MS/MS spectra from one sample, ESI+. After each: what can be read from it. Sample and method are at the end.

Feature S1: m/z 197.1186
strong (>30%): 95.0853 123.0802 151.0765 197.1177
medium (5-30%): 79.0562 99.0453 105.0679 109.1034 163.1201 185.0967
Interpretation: Best ion formula, uncertain: C11H17O3+. Retention time: 3.2 min.

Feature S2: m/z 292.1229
strong (>30%): 99.0427 99.0802 [C6H11O+] 114.0387 122.0272 [C3H8NO2S+] 136.0615 [C4H10NO4+] 153.0918 [C9H13O2+] 171.1020 [C9H15O3+] 203.0743 [C9H15O3S+ (C3H7NO2 lost)] 292.1236 [C12H22NO5S+ precursor]
medium (5-30%): 273.1266
Interpretation: Best ion formula, uncertain: C12H22NO5S+. Likely class: Carboxylic acids and derivatives. Retention time: 2.9 min.

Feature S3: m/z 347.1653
strong (>30%): 114.0372 [C5H8NS+] 273.1296 311.2219
medium (5-30%): 125.0976 149.0968 [C10H13O+] 155.1076 [C9H15O2+] 170.0590 227.1215 [C11H19N2OS+] 293.2133 329.1544 [C15H25N2O4S+ (H2O lost)]
Interpretation: Ion C15H27N2O5S+, likely [M+H]+ of C15H26N2O5S; structure open. A better scan would help confirm this. Retention time: 3.3 min.

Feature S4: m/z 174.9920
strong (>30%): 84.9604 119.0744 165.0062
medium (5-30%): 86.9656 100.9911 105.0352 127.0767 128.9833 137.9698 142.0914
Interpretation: Losses from the precursor: C2H2O3 to 100.9911. Retention time: 1.9 min.

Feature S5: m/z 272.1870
strong (>30%): 228.1613 [C12H22NO3+ (C2H4O lost)] 272.1873 [C14H26NO4+ precursor]
medium (5-30%): 100.0756 [C5H10NO+] 182.1544 [C11H20NO+ (C3H6O3 lost)] 210.1513 229.1654 254.1781
weak (<5%): 81.0691 99.0448 [C5H7O2+] 109.1020 [C8H13+]
Interpretation: Best ion formula, uncertain: C14H26NO4+. Retention time: 3.0 min.

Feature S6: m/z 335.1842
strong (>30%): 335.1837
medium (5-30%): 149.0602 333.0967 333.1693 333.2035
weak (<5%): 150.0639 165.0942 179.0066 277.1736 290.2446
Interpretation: Best ion formula, uncertain: C17H28NaO5+. Retention time: 3.3 min.

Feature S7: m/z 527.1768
strong (>30%): 181.0508 [C9H9O4+]
medium (5-30%): 125.0601 [C7H9O2+] 140.0479 153.0558 [C8H9O3+] 182.0538 185.0819 [C9H13O4+] 325.0921 [C15H17O8+]
weak (<5%): 155.0721 199.0599 [C9H11O5+] 343.1039 [C15H19O9+]
Interpretation: [M+H]+ of C24H30O13; a weak lead is COc1cc(C(=O)OCC2OC(Oc3cc(OC)c(OC)c(OC)c3)C(O)C(O)C2O)cc(OC)c1O or something close to it. Likely class: Tannins. Retention time: 3.0 min.
Possible structures for C24H30O13 [M+H]+ (probability): COc1cc(C(=O)OCC2OC(Oc3cc(OC)c(OC)c(OC)c3)C(O)C(O)C2O)cc(OC)c1O (12%); COc1cc(OC)c(OC2OC(COC(=O)c3cc(OC)c(O)c(OC)c3)C(O)C(O)C2O)c(OC)c1 (in silico) (4%); other (84%)

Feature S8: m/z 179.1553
strong (>30%): 109.0766 [C6H9N2+ (C5H10 lost)] 179.1554 [C11H19N2+ precursor]
medium (5-30%): 80.0509 105.0335
weak (<5%): 106.0392 121.1002 134.0974 [C9H12N+ (C2H7N lost)] 136.1181 147.1046 161.0676
Interpretation: Ion C11H19N2+, likely [M+H]+ of C11H18N2; structure open. Retention time: 2.7 min.

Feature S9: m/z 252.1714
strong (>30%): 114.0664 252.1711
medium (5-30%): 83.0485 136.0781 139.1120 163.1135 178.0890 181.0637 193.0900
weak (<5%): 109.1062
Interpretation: Candidate ion formulas, none certain: C13H22N3O2+ (47% of fragment height). Retention time: 2.9 min.

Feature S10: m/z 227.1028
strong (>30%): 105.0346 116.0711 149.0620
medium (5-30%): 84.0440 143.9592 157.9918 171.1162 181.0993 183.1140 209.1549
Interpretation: Best ion formula, uncertain: C10H15N2O4+. Retention time: 2.4 min.

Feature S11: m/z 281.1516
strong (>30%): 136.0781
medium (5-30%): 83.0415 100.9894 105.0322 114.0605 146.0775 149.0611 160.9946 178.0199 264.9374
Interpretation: Best ion formula, uncertain: C14H21N2O4+. Much of the strong signal is not assigned to this ion. Retention time: 2.1 min.

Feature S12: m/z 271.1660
strong (>30%): 128.1078 [C7H14NO+]
medium (5-30%): 110.0965 [C7H12N+] 126.0913 [C7H12NO+] 129.1117 271.1683 [C13H23N2O4+ precursor]
weak (<5%): 86.0953 110.0695 111.1005 114.0891 116.0701
Interpretation: Ion C13H23N2O4+, likely [M+H]+ of C13H22N2O4; structure open. A better scan would help confirm this. Retention time: 2.5 min.

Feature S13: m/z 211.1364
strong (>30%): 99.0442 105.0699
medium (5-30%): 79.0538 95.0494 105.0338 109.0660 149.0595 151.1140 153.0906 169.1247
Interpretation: Losses from the precursor: C2H2O to 169.1247. Retention time: 2.7 min.

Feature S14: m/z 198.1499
strong (>30%): 86.0598 [C4H8NO+] 198.1500 [C11H20NO2+ precursor]
medium (5-30%): 95.0841 156.1393 [C9H18NO+ (C2H2O lost)]
weak (<5%): 91.0539 [C7H7+] 98.0598 [C5H8NO+] 98.9717 121.0684 124.0758 [C7H10NO+ (C4H10O lost)] 180.1413
Interpretation: Ion C11H20NO2+, likely [M+H]+ of C11H19NO2; structure open. Retention time: 3.3 min.
Possible structures (probability): Dihydroactinidiolide, CC1(C)CCCC2(C)OC(=O)C=C12 as [M+NH4]+ (7%); 1-(2-hydroxy-5-methylcyclohexyl)pyrrolidin-2-one, CC1CCC(O)C(N2CCCC2=O)C1 as [M+H]+ (4%); CN1C(=O)CCC2(C)C(O)CCCC12 as [M+H]+ (3%); other (86%)

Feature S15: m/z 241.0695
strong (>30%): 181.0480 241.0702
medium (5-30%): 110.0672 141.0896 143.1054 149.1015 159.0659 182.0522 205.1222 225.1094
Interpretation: Tentatively triacetin, CC(=O)OCC(COC(C)=O)OC(C)=O (C9H14O6, [M+Na]+). Retention time: 3.0 min.

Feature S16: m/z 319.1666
strong (>30%): 128.1077 [C7H14NO+] 176.1080 [C11H14NO+]
medium (5-30%): 110.0957 116.0716 [C5H10NO2+] 119.0731 [C8H9N+•] 158.0983 160.0807 177.1114 319.1671 [C17H23N2O4+ precursor]
weak (<5%): 118.0658 [C8H8N+]
Interpretation: Best ion formula, uncertain: C17H23N2O4+. Likely class: Carboxylic acids and derivatives. Retention time: 2.8 min.

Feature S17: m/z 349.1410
strong (>30%): 192.1032 [C11H14NO2+] 258.1125 [C15H16NO3+ (C2H5NO3 lost)] 332.1173
medium (5-30%): 135.0661 [C5H11O4+] 146.0613 [C9H8NO+] 168.0816 [C12H10N+] 185.0785 [C4H13N2O6+] 228.1041 259.1196 314.1027 [C17H16NO5+ (H2O + NH3 lost)]
Interpretation: Best ion formula, uncertain: C17H21N2O6+. Retention time: 2.7 min.

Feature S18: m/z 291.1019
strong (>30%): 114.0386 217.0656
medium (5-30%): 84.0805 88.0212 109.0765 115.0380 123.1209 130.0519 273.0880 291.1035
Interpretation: Losses from the precursor: C8H13NO5 to 88.0212. Low-mass fragments fit 109.0765 C6H9N2+, 84.0805 C5H10N+. Often a marker: 84.0805 (lysine or pipecolate immonium); isomers are possible. Retention time: 2.8 min.

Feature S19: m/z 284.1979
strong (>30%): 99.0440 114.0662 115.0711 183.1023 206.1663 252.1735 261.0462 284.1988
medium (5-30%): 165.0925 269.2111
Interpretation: The ion is C14H26N3O3+. A better scan would help confirm this. Retention time: 3.0 min.

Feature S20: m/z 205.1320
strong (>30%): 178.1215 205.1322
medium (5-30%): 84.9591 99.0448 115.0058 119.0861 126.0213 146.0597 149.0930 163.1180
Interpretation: Best ion formula, uncertain: C10H18N2NaO+. This ion alone may not settle the call. Retention time: 3.2 min.

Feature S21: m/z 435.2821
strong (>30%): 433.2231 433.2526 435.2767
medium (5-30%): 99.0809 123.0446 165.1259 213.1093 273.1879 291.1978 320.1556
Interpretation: Unassigned. Retention time: 3.3 min.

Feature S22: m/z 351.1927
strong (>30%): 135.0683 [C8H9NO+•] 192.1031 [C11H14NO2+]
medium (5-30%): 86.0960 [C5H12N+] 114.0379 134.0611 [C8H8NO+] 136.0735 174.0921 [C11H12NO+] 193.1059 198.1105 351.1952 [C18H27N2O5+ precursor]
Interpretation: Best ion formula, uncertain: C18H27N2O5+. Retention time: 2.7 min.

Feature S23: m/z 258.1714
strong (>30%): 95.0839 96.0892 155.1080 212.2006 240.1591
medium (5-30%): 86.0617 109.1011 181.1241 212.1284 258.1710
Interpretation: Ion C13H24NO4+, likely [M+H]+ of C13H23NO4; structure open. Retention time: 3.1 min.

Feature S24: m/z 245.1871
strong (>30%): 86.0963 [C5H12N+]
medium (5-30%): 85.0283 [C4H5O2+] 87.1005 245.1857 [C12H25N2O3+ precursor]
weak (<5%): 83.0496 124.0768 128.0704 167.0709 184.1257 228.1615
Interpretation: [M+H]+ of C12H24N2O3; a weak lead is Leucylleucine, CC(C)CC(N)C(=O)NC(CC(C)C)C(=O)O or something close to it. Likely class: Carboxylic acids and derivatives. Retention time: 2.7 min.
Possible structures for C12H24N2O3 [M+H]+ (probability): Leucylleucine, CC(C)CC(N)C(=O)NC(CC(C)C)C(=O)O (53%); H-Leu-Ile-OH, CCC(C)C(NC(=O)C(N)CC(C)C)C(=O)O (5%); H-Ile-Leu-OH, CCC(C)C(N)C(=O)NC(CC(C)C)C(=O)O (4%); Isoleucylisoleucine, CCC(C)C(N)C(=O)NC(C(=O)O)C(C)CC (3%); other (35%)

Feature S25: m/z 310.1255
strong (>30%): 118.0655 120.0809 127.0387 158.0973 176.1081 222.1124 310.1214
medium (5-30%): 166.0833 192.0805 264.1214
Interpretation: Low-mass fragments fit 158.0973 C11H12N+, 120.0809 C8H10N+, 118.0655 C8H8N+. Often a marker: 120.0809 (phenylalanine immonium); isomers are possible. Retention time: 2.5 min.

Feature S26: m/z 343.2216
strong (>30%): 105.0331 [C7H5O+] 111.0688 163.0762 [C10H11O2+] 184.1330 [C10H18NO2+] 198.1509
medium (5-30%): 209.1573 211.1692 [C13H23O2+] 293.2129 311.2275 325.2101
Interpretation: Ion C17H31N2O5+, likely [M+H]+ of C17H30N2O5; structure open. A better scan would help confirm this. Retention time: 3.3 min.

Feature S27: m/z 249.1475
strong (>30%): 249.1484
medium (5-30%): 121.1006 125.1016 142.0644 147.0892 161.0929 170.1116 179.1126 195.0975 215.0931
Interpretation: Best ion formula, uncertain: C13H22NaO3+. This ion alone may not settle the call. Retention time: 3.8 min.

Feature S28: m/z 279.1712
strong (>30%): 86.0960 [C5H12N+] 120.0815 [C8H10N+] 136.0624
medium (5-30%): 92.0492 [C6H6N+] 121.0836 124.0885 166.0858 [C9H12NO2+] 211.0774 245.1185 279.1689 [C15H23N2O3+ precursor]
Interpretation: Ion C15H23N2O3+, likely [M+H]+ of C15H22N2O3; structure open. Likely class: Carboxylic acids and derivatives. A better scan would help confirm this. Retention time: 2.8 min.
Possible structures for C15H22N2O3 [M+H]+ (probability): H-Leu-Phe-OH, CC(C)CC(N)C(=O)NC(Cc1ccccc1)C(=O)O (13%); H-Ile-Phe, CCC(C)C(N)C(=O)NC(Cc1ccccc1)C(=O)O (9%); other (78%)

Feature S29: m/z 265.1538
strong (>30%): 120.0812 [C8H10N+]
medium (5-30%): 103.0553 [C8H7+] 116.0724 117.0744 121.0843 127.0382 172.1351 265.1530 [C14H21N2O3+ precursor]
weak (<5%): 84.0799 202.1038
Interpretation: [M+H]+ of C14H20N2O3; probably Phenylalanylvaline, CC(C)C(NC(=O)C(N)Cc1ccccc1)C(=O)O or a near isomer. Likely class: Carboxylic acids and derivatives. A better scan would help confirm this. Retention time: 2.6 min.
Possible structures for C14H20N2O3 [M+H]+ (probability): Phenylalanylvaline, CC(C)C(NC(=O)C(N)Cc1ccccc1)C(=O)O (74%); other (26%)

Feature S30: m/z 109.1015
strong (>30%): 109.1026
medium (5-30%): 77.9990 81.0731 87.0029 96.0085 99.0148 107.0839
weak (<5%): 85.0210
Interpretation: Best ion formula, uncertain: C8H13+. A better scan would help confirm this. Retention time: 3.7 min.

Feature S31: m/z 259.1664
strong (>30%): 142.1240 [C8H16NO+] 243.1357 [C11H19N2O4+ (CH4 lost)]
medium (5-30%): 84.0446 [C4H6NO+] 86.0609 [C4H8NO+] 132.1038 165.0899 166.9512 180.1044 223.0506 227.0180
Interpretation: Ion C12H23N2O4+, likely [M+H]+ of C12H22N2O4; structure open. A better scan would help confirm this. Retention time: 1.8 min.

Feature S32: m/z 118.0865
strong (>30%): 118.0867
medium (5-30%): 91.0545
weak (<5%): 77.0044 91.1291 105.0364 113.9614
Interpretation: The ion is C5H12NO2+. Retention time: 3.3 min.

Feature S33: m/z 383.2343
strong (>30%): 99.0803 [C6H11O+] 229.1614 239.1462 275.1671 [C20H21N+•]
medium (5-30%): 109.0770 [C6H9N2+] 125.0974 [C8H13O+] 133.0986 257.1575 276.1679 381.2277
Interpretation: Ion C23H31N2O3+, likely [M+H]+ of C23H30N2O3; structure open. Retention time: 3.4 min.

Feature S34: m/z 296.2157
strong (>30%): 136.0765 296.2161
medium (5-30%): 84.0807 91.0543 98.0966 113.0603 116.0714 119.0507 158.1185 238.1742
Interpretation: Low-mass fragments fit 98.0966 C6H12N+, 91.0543 C7H7+, 84.0807 C5H10N+. Often a marker: 91.0543 (benzyl or tropylium); isomers are possible. Retention time: 2.7 min.

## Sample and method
Organism or sample type: Homo sapiens
Acquired on: maXis
Preparation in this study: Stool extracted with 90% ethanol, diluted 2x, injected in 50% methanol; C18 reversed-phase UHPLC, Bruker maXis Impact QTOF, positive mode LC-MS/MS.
Sample metadata: treatment: antibiotic use: <6 months; extract: 90% ethanol; cesarean delivery: No; clinical group: rotavirus vaccine non-responder; material: stool
Project: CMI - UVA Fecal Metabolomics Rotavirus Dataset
Tags: CMI, GNPS, Fecal, Metabolomics
